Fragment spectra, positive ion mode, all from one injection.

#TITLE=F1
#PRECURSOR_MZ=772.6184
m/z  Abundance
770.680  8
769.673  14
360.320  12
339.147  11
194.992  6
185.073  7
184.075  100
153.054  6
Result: Likely the lipid PC O-36:2 (C44H86NO7P, [M+H]+). Confidence 0.81. RT 9.3 min.
Peaks:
153.054: C8H9O3+

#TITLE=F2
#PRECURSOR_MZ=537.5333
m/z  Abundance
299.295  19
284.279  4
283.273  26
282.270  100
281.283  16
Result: Composition C34H69N2O2+; not identified further. A better scan would help confirm this. Much of the strong signal is not assigned to this ion. RT 11.4 min.

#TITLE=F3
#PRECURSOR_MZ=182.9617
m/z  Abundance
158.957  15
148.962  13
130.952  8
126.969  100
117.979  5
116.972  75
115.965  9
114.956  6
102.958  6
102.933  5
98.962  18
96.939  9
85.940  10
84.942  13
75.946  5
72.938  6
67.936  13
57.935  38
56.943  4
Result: Likely inorganic or metal-containing ion. Confidence 0.80. RT 12.2 min.

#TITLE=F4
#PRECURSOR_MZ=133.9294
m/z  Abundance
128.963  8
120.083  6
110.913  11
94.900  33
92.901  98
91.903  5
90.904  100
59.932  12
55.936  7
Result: Likely inorganic or metal-containing ion. Confidence 0.80. RT 12.2 min.

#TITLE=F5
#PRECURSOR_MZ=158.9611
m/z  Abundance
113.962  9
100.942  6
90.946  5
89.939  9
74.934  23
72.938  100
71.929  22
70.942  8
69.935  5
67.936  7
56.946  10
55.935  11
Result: Likely inorganic or metal-containing ion. Confidence 0.80. RT 12.5 min.

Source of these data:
Mass spectrometer: maXis
Run type: blank
Study: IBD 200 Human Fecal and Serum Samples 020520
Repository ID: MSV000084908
